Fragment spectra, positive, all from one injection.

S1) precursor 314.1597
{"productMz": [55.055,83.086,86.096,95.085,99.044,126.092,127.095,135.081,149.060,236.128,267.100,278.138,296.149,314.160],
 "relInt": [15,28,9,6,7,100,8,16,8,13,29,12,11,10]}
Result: Best ion formula, uncertain: C15H24NO6+. This scan alone may not settle the call. Confidence 0.82. Observed at 187 s.
Peak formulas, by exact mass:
314.160 precursor
296.149 C15H22NO5+ (loss of H2O)
278.138 C15H20NO4+ (loss of 2 H2O)
236.128 C13H18NO3+ (loss of C2H6O3)
149.060 C9H9O2+
135.081 C9H11O+
126.092 C7H12NO+
99.044 C5H7O2+
95.085 C7H11+
86.096 C5H12N+
83.086 C6H11+
55.055 C4H7+

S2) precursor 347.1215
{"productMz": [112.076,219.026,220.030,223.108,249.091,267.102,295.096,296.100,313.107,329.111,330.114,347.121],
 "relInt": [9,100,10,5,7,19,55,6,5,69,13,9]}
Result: Tentatively meta-O-Dealkylated flecainide lactam, O=C1CCCC(CNC(=O)c2cc(O)ccc2OCC(F)(F)F)N1 (C15H17F3N2O4, [M+H]+). Confidence 0.68. Observed at 188 s.
Peak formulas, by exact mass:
347.121 precursor
329.111 C15H16F3N2O3+ (loss of H2O)
223.108 C11H15N2O3+
112.076 C6H10NO+
Chance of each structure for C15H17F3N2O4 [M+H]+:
0.68 meta-O-Dealkylated flecainide lactam, O=C1CCCC(CNC(=O)c2cc(O)ccc2OCC(F)(F)F)N1
0.32 not listed

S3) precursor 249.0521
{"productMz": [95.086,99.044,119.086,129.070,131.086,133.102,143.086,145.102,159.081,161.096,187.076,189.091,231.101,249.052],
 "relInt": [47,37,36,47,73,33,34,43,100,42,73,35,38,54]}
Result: Best ion formula, uncertain: C11H14KO4+. This scan alone may not settle the call. Confidence 0.76. Observed at 192 s.
Peak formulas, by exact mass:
249.052 precursor
159.081 C11H11O+ (loss of H3KO3)
131.086 C10H11+
129.070 C10H9+
119.086 C9H11+
99.044 C5H7O2+
95.086 C7H11+

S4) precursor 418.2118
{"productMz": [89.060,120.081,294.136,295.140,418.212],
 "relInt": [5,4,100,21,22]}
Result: Fragments with one fitting formula: 89.060 C4H9O2+. Observed at 196 s.

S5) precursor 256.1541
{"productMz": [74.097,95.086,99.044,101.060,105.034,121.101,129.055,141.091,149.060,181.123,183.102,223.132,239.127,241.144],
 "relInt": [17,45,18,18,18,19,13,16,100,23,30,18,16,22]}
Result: Ion formula C13H22NO4+; adduct and structure open. Confidence 0.99. Observed at 190 s.
Peak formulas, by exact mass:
239.127 C13H19O4+ (loss of NH3)
183.102 C10H15O3+ (loss of C3H7NO)
181.123 C11H17O2+ (loss of C2H5NO2)
141.091 C8H13O2+
129.055 C6H9O3+
121.101 C9H13+
105.034 C7H5O+
101.060 C5H9O2+
99.044 C5H7O2+
95.086 C7H11+

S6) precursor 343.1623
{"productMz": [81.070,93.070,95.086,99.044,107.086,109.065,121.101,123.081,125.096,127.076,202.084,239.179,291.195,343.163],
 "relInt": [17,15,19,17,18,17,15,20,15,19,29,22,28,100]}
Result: Best ion formula, uncertain: C17H24N2NaO4+. This scan alone may not settle the call. Confidence 0.80. Observed at 200 s.
Peak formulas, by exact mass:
343.163 precursor
202.084 C10H13NNaO2+
127.076 C7H11O2+
125.096 C8H13O+
123.081 C8H11O+
121.101 C9H13+
109.065 C7H9O+
107.086 C8H11+
99.044 C5H7O2+
95.086 C7H11+
93.070 C7H9+
81.070 C6H9+

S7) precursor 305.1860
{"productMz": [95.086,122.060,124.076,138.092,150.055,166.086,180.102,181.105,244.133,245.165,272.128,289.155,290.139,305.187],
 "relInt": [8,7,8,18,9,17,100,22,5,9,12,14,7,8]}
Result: Ion formula C17H25N2O3+; adduct and structure open. This scan alone may not settle the call. Confidence 0.96. Observed at 192 s.
Peak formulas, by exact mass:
305.187 precursor
289.155 C16H21N2O3+ (loss of CH4)
245.165 C15H21N2O+ (loss of C2H4O2)
244.133 C15H18NO2+ (loss of C2H7NO)
180.102 C10H14NO2+
166.086 C9H12NO2+
150.055 C8H8NO2+
138.092 C8H12NO+
124.076 C7H10NO+
122.060 C7H8NO+
95.086 C7H11+

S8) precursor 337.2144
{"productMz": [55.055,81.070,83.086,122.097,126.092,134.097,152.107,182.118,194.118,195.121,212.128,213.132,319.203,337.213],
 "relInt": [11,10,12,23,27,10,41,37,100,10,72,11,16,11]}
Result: Fragments with one fitting formula: 134.097 C9H12N+, 126.092 C7H12NO+, 122.097 C8H12N+, 83.086 C6H11+, 81.070 C6H9+, 55.055 C4H7+. Observed at 202 s.

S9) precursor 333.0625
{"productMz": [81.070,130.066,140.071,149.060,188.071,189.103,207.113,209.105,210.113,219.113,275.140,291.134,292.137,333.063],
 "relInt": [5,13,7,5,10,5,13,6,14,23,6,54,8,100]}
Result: Ion formula C12H14N4NaO4S+; adduct and structure open. Another ion of the same compound would help confirm this. Observed at 203 s.

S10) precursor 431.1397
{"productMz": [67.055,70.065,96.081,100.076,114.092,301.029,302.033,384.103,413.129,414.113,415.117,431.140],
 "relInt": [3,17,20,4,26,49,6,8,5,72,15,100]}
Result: Ion C17H21F6N2O4+, likely [M+H]+ of C17H20F6N2O4; structure open. Confidence 0.80. Observed at 193 s.
Peak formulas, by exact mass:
431.140 precursor
414.113 C17H18F6NO4+ (loss of NH3)
413.129 C17H19F6N2O3+ (loss of H2O)
384.103 C16H16F6NO3+ (loss of CH5NO)
301.029 C11H7F6O3+
114.092 C6H12NO+
100.076 C5H10NO+
96.081 C6H10N+
70.065 C4H8N+
67.055 C5H7+
Chance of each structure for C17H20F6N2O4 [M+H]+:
0.15 O=C(NCC1NCCCC1O)c1cc(OCC(F)(F)F)ccc1OCC(F)(F)F (in silico)
0.03 O=C(NCC1CC(O)CCN1)c1cc(OCC(F)(F)F)ccc1OCC(F)(F)F (in silico)
0.82 not listed

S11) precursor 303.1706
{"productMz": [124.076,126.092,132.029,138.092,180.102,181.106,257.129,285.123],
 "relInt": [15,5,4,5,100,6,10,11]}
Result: Ion formula C17H23N2O3+; adduct and structure open. This scan alone may not settle the call. Confidence 0.97. Observed at 198 s.
Peak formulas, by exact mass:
257.129 C15H17N2O2+ (loss of C2H6O)
180.102 C10H14NO2+
138.092 C8H12NO+
126.092 C7H12NO+
124.076 C7H10NO+

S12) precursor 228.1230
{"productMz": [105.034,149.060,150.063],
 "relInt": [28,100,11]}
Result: [M+NH4]+ of C11H14O4, probably 2-(2-Hydroxyethoxy)ethyl benzoate, O=C(OCCOCCO)c1ccccc1. Confidence 0.82. Observed at 190 s.
Peak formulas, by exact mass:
149.060 C9H9O2+ (loss of C2H9NO2)
105.034 C7H5O+ benzoyl
Chance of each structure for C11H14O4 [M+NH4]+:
0.82 2-(2-Hydroxyethoxy)ethyl benzoate, O=C(OCCOCCO)c1ccccc1
0.18 not listed

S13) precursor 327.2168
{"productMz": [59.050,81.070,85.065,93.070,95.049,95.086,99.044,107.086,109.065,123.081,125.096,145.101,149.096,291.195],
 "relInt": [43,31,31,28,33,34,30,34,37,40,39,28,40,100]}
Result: Mass differences fit 2 H2O to 291.195. Fragments with one fitting formula: 149.096 C10H13O+, 125.096 C8H13O+, 123.081 C8H11O+, 109.065 C7H9O+, 107.086 C8H11+, 99.044 C5H7O2+, 95.086 C7H11+, 95.049 C6H7O+, 93.070 C7H9+, 85.065 C5H9O+, 81.070 C6H9+, 59.050 C3H7O+. Observed at 185 s.

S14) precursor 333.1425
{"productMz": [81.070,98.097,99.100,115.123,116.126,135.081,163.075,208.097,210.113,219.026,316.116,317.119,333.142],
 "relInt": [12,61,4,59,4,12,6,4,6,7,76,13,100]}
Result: [M+H]+ of C15H19F3N2O3, probably Flecainide meta-O-dealkylated, O=C(NCC1CCCCN1)c1cc(O)ccc1OCC(F)(F)F. Class: Benzene and substituted derivatives. Confidence 0.79. Observed at 187 s.
Peak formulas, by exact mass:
333.142 precursor
316.116 C15H17F3NO3+ (loss of NH3)
219.026 C9H6F3O3+
210.113 C11H16NO3+
208.097 C11H14NO3+
163.075 C10H11O2+
135.081 C9H11O+
115.123 C6H15N2+
98.097 C6H12N+
81.070 C6H9+
Chance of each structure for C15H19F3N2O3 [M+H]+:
0.79 Flecainide meta-O-dealkylated, O=C(NCC1CCCCN1)c1cc(O)ccc1OCC(F)(F)F
0.03 O=C(NCC1CCCCN1)c1cc(OCC(F)(F)F)ccc1O
0.18 not listed

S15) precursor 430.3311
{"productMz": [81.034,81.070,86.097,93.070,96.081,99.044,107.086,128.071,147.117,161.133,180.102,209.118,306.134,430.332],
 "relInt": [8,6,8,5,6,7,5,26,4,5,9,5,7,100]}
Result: Best ion formula, uncertain: C27H44NO3+. Confidence 0.76. Observed at 204 s.
Peak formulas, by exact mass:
430.332 precursor
209.118 C12H17O3+
180.102 C10H14NO2+
161.133 C12H17+
147.117 C11H15+
128.071 C6H10NO2+
107.086 C8H11+
99.044 C5H7O2+
96.081 C6H10N+
93.070 C7H9+
86.097 C5H12N+
81.070 C6H9+
81.034 C5H5O+

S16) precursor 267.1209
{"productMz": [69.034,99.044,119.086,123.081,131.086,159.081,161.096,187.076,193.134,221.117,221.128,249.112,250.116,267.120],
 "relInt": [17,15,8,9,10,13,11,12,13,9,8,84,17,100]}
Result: Best ion formula, uncertain: C12H20NaO5+. Observed at 189 s.

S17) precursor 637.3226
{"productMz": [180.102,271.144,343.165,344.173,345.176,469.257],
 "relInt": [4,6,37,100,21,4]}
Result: Ion C34H45N4O8+, likely [2M+H]+ of C17H22N2O4; structure open. Another ion of the same compound would help confirm this. Confidence 0.75. Observed at 190 s.
Peak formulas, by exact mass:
344.173 C19H24N2O4+•
343.165 C19H23N2O4+
271.144 C16H19N2O2+
180.102 C10H14NO2+

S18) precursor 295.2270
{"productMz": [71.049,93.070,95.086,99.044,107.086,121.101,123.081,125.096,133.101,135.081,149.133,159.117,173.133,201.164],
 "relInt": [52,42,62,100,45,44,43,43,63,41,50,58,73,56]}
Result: Fragments with one fitting formula: 149.133 C11H17+, 135.081 C9H11O+, 133.101 C10H13+, 125.096 C8H13O+, 123.081 C8H11O+, 121.101 C9H13+, 107.086 C8H11+, 99.044 C5H7O2+, 95.086 C7H11+, 93.070 C7H9+, 71.049 C4H7O+. Observed at 186 s.

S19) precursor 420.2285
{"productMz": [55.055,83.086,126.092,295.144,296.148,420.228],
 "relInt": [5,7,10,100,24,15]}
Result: Ion C25H30N3O3+, likely [M+H]+ of C25H29N3O3; structure open. Confidence 0.70. Observed at 201 s.
Peak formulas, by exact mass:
420.228 precursor
295.144 C18H19N2O2+
126.092 C7H12NO+
83.086 C6H11+
55.055 C4H7+

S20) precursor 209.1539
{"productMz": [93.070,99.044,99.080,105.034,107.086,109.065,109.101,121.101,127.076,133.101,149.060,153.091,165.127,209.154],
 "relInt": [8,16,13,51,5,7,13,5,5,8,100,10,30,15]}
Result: Ion C13H21O2+, likely [M+H]+ of C13H20O2; structure open. Confidence 0.89. Observed at 200 s.
Peak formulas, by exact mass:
209.154 precursor
165.127 C11H17O+ (loss of C2H4O)
153.091 C9H13O2+ (loss of C4H8)
133.101 C10H13+ (loss of C3H8O2)
127.076 C7H11O2+ (loss of C6H10)
121.101 C9H13+ (loss of C4H8O2)
109.101 C8H13+
109.065 C7H9O+
107.086 C8H11+
105.034 C7H5O+
99.080 C6H11O+
99.044 C5H7O2+
93.070 C7H9+

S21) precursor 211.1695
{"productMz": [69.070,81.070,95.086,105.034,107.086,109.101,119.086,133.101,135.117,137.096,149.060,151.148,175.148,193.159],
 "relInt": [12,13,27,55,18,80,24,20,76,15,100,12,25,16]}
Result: Ion C13H23O2+, likely [M+H]+ of C13H22O2; structure open. Confidence 0.98. Observed at 205 s.
Peak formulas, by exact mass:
193.159 C13H21O+ (loss of H2O)
175.148 C13H19+ (loss of 2 H2O)
151.148 C11H19+ (loss of C2H4O2)
137.096 C9H13O+ (loss of C4H10O)
135.117 C10H15+ (loss of C3H8O2)
133.101 C10H13+ (loss of C3H10O2)
109.101 C8H13+
107.086 C8H11+
95.086 C7H11+
81.070 C6H9+
69.070 C5H9+

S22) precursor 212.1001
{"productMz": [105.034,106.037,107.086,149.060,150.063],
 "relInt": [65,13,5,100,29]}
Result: Tentatively 2-(2-Hydroxyethoxy)ethyl benzoate, O=C(OCCOCCO)c1ccccc1 (C11H14O4, [M+H]+). The selected precursor is its M+1 isotope peak. Confidence 0.60. Observed at 202 s.

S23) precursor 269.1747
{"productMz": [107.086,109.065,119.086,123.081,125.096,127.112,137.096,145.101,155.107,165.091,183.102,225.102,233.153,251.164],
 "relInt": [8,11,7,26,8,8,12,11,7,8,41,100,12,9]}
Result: Ion formula C15H25O4+; adduct and structure open. Confidence 1.00. Observed at 201 s.
Peak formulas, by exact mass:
251.164 C15H23O3+ (loss of H2O)
233.153 C15H21O2+ (loss of 2 H2O)
183.102 C10H15O3+ (loss of C5H10O)
165.091 C10H13O2+
155.107 C9H15O2+
145.101 C11H13+
137.096 C9H13O+
127.112 C8H15O+
125.096 C8H13O+
123.081 C8H11O+
119.086 C9H11+
109.065 C7H9O+
107.086 C8H11+

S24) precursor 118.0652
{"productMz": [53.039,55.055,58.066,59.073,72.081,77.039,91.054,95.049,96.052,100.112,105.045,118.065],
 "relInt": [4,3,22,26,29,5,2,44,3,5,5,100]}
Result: Ion formula C8H8N+; adduct and structure open. Observed at 192 s.

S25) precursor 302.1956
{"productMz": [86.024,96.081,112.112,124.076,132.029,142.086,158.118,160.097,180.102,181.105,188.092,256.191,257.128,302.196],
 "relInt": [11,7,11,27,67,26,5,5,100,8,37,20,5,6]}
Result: Ion C15H28NO5+, likely [M+H]+ of C15H27NO5; structure open. Confidence 0.98. Observed at 192 s.
Peak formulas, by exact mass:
302.196 precursor
256.191 C14H26NO3+ (loss of CH2O2)
188.092 C8H14NO4+
160.097 C7H14NO3+
158.118 C8H16NO2+
142.086 C7H12NO2+
132.029 C4H6NO4+
124.076 C7H10NO+
112.112 C7H14N+
96.081 C6H10N+
86.024 C3H4NO2+

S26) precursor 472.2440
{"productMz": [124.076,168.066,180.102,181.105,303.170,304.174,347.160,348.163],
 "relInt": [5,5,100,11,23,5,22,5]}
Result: Best ion formula, uncertain: C25H34N3O6+. This scan alone may not settle the call. Confidence 0.84. Observed at 203 s.
Peak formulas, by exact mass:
347.160 C18H23N2O5+
303.170 C17H23N2O3+
180.102 C10H14NO2+
168.066 C8H10NO3+
124.076 C7H10NO+

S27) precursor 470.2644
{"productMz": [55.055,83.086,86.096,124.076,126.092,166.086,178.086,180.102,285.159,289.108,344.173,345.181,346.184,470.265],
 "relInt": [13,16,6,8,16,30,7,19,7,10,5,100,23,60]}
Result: Best ion formula, uncertain: C26H36N3O5+. May be an in-source fragment. Confidence 0.89. Observed at 193 s.
Peak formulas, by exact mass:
470.265 precursor
345.181 C19H25N2O4+
285.159 C17H21N2O2+
180.102 C10H14NO2+
178.086 C10H12NO2+
166.086 C9H12NO2+
126.092 C7H12NO+
124.076 C7H10NO+
86.096 C5H12N+
83.086 C6H11+
55.055 C4H7+

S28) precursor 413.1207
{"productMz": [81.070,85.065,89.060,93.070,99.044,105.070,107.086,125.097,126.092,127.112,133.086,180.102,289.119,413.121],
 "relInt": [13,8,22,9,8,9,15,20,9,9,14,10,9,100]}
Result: Fragments with one fitting formula: 133.086 C6H13O3+, 127.112 C8H15O+, 126.092 C7H12NO+, 125.097 C8H13O+, 107.086 C8H11+, 105.070 C8H9+, 99.044 C5H7O2+, 93.070 C7H9+, 89.060 C4H9O2+, 85.065 C5H9O+, 81.070 C6H9+. Observed at 197 s.

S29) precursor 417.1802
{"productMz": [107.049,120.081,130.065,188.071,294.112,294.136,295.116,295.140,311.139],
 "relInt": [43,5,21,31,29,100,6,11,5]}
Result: Best ion formula, uncertain: C25H25N2O4+. Confidence 0.68. Observed at 193 s.
Peak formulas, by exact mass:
311.139 C18H19N2O3+
294.136 C18H18N2O2+•
294.112 C18H16NO3+
188.071 C11H10NO2+
130.065 C9H8N+
120.081 C8H10N+
107.049 C7H7O+
